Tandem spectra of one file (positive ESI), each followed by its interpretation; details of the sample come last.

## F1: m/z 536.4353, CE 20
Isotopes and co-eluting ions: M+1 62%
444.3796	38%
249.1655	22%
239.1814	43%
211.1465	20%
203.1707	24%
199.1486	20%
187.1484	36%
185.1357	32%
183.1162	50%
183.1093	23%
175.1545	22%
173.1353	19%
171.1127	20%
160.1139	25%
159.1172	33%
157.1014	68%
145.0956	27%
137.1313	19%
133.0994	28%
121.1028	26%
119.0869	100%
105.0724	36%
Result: Low-mass fragments fit 145.0956 C6H13N2O2+, 121.1028 C9H13+. It comes off at 452 s.

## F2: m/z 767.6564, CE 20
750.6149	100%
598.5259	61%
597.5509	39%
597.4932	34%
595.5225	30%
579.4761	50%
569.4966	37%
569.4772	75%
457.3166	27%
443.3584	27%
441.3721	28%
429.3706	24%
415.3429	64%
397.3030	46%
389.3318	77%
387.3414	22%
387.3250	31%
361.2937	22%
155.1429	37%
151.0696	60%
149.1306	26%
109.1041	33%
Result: No annotation. It comes off at 424 s.

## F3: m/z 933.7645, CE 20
931.8589	43%
887.8138	100%
761.6459	34%
653.5394	56%
628.5613	72% C41H74NO3+
572.4630	31% C36H62NO4+
558.4916	41% C36H64NO3+
417.3789	66%
410.3851	33%
404.3609	56%
391.3502	57% C21H47N2O4+
389.3488	30%
389.3217	39%
387.3400	56% C25H43N2O+
327.2568	31%
327.1846	33% C23H23N2+
279.2618	38%
263.1950	41% C12H27N2O4+
258.7772	67%
253.2135	77% C16H29O2+
206.0862	34%
158.1081	75%
Result: Composition C59H101N2O6+; not identified further. Another ion of the same compound would help confirm this. Estimated probability 0.94. It comes off at 448 s.

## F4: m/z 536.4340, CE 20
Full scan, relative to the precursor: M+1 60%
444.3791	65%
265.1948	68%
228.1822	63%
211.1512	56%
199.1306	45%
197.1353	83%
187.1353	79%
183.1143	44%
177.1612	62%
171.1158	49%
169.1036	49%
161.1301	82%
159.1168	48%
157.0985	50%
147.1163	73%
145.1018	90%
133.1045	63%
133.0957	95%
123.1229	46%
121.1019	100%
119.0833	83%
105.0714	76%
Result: Best ion formula, uncertain: C40H55+. What was isolated is the M+1 isotope of that ion. It comes off at 450 s.

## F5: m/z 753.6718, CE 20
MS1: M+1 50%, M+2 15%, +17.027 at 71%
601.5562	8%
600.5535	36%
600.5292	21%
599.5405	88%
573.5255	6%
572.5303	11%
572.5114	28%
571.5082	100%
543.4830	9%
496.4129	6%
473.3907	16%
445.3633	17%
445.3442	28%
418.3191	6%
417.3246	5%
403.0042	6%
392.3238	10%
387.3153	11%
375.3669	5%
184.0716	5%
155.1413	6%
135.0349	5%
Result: Candidate ion formulas, none certain: C45H89N2O6+ (score 0.10, explains 94%). It comes off at 437 s.

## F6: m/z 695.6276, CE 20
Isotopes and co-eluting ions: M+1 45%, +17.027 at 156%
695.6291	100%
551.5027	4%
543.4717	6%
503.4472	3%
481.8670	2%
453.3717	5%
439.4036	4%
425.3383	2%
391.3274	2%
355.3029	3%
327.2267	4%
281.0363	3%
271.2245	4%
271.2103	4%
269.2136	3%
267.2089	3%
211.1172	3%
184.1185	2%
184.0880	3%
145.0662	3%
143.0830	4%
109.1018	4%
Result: Low-mass fragments fit 109.1018 C8H13+. Candidate ion formulas, none certain: C42H83N2O5+ (score 0.31, explains 86%). It comes off at 447 s.

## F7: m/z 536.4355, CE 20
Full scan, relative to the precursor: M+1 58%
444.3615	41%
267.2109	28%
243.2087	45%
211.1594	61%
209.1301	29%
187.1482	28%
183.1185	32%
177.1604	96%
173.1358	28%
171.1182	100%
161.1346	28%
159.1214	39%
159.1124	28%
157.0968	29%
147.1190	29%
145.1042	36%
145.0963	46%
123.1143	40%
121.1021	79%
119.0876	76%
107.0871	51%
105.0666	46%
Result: Low-mass fragments fit 121.1021 C9H13+, 107.0871 C8H11+. It comes off at 449 s.

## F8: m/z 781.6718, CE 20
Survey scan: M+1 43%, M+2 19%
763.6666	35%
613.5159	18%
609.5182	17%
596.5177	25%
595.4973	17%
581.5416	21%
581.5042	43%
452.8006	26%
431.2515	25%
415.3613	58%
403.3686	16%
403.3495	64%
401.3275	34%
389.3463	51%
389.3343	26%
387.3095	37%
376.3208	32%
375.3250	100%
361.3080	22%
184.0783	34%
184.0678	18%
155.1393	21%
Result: Losses from the precursor: H2O to 763.6666. It comes off at 430 s.

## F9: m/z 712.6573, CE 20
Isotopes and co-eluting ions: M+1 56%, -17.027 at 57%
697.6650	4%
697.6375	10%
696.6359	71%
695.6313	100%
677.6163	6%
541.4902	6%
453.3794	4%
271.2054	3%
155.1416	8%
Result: Losses from the precursor: NH3 to 695.6313. Candidate ion formulas, none certain: C47H86NO3+ (score 0.86, explains 81%). Top candidate: [M+NH4]+ of C47H82O3. Assuming C47H86NO3+: assigned ions: 696.6359 C46H82NO3+, 695.6313 C47H83O3+, 677.6163 C47H81O2+, 155.1416 C10H19O+. It comes off at 443 s.

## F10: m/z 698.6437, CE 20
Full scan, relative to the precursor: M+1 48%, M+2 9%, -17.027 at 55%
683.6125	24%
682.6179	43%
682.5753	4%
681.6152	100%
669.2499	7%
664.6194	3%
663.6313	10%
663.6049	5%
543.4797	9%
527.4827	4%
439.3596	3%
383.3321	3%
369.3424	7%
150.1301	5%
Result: Losses from the precursor: NH3 to 681.6152. Candidate ion formulas, none certain: C41H84N3O5+ (score 0.08, explains 76%). It comes off at 431 s.

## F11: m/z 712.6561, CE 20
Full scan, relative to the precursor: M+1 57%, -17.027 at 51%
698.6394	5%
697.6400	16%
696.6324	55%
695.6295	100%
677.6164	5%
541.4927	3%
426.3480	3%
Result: Losses from the precursor: NH3 to 695.6295. Candidate ion formulas, none certain: C47H86NO3+ (score 0.87, explains 91%). Top candidate: [M+NH4]+ of C47H82O3. Assuming C47H86NO3+: fragments: 698.6394 C46H84NO3+, 696.6324 C46H82NO3+, 695.6295 C47H83O3+, 677.6164 C47H81O2+. It comes off at 443 s.

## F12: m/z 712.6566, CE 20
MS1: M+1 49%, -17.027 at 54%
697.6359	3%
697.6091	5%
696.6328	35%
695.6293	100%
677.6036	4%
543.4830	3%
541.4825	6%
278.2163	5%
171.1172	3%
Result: Losses from the precursor: NH3 to 695.6293. Candidate ion formulas, none certain: C47H86NO3+ (score 0.81, explains 73%). Top candidate: [M+NH4]+ of C47H82O3. It comes off at 448 s.

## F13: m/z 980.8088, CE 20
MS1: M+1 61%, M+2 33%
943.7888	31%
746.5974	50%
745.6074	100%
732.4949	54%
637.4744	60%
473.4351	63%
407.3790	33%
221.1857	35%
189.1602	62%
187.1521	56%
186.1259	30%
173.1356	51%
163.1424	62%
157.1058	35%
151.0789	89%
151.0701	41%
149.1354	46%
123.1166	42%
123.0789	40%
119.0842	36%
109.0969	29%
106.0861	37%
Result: Low-mass fragments fit 163.1424 C7H19N2O2+, 106.0861 C4H12NO2+. It comes off at 432 s.

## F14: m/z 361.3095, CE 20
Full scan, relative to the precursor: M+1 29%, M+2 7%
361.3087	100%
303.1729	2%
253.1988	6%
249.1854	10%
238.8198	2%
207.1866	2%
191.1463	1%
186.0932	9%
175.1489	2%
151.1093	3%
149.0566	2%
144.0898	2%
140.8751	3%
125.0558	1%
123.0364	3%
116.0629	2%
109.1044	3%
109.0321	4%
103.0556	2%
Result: Best ion formula, uncertain: C24H41O2+. It comes off at 448 s.

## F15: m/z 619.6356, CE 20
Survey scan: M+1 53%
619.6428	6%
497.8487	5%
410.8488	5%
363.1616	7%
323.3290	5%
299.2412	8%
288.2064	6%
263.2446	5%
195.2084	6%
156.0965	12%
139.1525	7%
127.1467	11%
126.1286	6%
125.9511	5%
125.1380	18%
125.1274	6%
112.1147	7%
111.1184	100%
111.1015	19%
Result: Low-mass fragments fit 127.1467 C9H19+, 126.1286 C8H16N+, 111.1184 C8H15+. Candidate ion formulas, none certain: C42H83O2+ (score 0.27, explains 31%). It comes off at 451 s.

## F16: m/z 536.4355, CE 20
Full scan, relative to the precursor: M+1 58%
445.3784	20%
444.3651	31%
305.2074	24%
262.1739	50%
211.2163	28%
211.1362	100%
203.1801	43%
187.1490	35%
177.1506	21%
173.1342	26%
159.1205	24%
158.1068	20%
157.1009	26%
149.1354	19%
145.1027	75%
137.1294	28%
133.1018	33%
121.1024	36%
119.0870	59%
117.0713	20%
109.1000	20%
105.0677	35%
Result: Best ion formula, uncertain: C40H55+. What was isolated is the M+1 isotope of that ion. Estimated probability 0.61. It comes off at 448 s.

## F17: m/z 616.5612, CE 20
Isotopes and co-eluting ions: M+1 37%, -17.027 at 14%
600.5496	5%
599.5433	5% C40H71O3+ loss of NH3
425.2887	8%
418.3751	31%
418.3493	5%
417.3700	100% C28H49O2+
187.1122	3%
153.0914	3%
152.0809	6%
151.0732	55%
139.0786	3%
Result: Best ion formula, uncertain: C40H74NO3+. Another ion of the same compound would help confirm this. Estimated probability 0.53. It comes off at 447 s.

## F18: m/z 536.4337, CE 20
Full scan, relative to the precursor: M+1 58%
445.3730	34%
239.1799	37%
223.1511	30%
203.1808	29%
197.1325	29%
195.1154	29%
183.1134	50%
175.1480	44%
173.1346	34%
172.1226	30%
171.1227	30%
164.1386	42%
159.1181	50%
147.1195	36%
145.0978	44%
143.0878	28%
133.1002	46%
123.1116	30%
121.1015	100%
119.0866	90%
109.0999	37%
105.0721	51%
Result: Best ion formula, uncertain: C40H55+. What was isolated is the M+1 isotope of that ion. It comes off at 446 s.

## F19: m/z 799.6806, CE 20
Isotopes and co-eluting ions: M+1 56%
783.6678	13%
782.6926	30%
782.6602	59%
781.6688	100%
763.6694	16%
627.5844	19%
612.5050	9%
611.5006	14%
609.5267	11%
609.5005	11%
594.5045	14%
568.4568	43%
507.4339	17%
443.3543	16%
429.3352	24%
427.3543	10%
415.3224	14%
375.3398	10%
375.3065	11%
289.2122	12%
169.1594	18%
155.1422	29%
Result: Losses from the precursor: NH3 to 782.6602, H2O to 781.6688. It comes off at 435 s.

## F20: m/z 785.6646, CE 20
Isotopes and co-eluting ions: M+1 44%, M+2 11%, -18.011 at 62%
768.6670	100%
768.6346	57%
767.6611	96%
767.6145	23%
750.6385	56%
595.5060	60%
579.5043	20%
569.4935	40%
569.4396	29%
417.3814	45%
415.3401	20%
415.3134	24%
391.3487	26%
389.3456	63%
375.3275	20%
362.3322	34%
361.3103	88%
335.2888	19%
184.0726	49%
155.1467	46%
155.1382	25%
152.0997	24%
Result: Losses from the precursor: NH3 to 768.6346, H2O to 767.6611. It comes off at 425 s.

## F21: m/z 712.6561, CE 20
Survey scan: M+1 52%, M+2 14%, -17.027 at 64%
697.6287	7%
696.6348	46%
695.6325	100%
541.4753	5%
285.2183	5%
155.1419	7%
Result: Losses from the precursor: NH3 to 695.6325. Candidate ion formulas, none certain: C42H86N3O5+ (score 0.23, explains 91%). It comes off at 447 s.

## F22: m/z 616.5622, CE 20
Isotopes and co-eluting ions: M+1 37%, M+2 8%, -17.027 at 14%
600.5218	4%
599.5486	8%
418.3972	5%
418.3743	23%
417.3686	100% C28H49O2+
399.3626	3%
335.2534	6%
333.2431	7% C21H33O3+
268.1988	6%
153.0886	5%
152.0750	6%
151.0757	63% C9H11O2+
111.1245	4%
Result: Best ion formula, uncertain: C40H74NO3+. Another ion of the same compound would help confirm this. Estimated probability 0.65. It comes off at 441 s.

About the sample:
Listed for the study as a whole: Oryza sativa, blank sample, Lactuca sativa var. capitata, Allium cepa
MS platform: Waters Xevo G2 Q-Tof
Sample metadata: organism: Houttuynia cordata; tissue: shoot system
Dataset: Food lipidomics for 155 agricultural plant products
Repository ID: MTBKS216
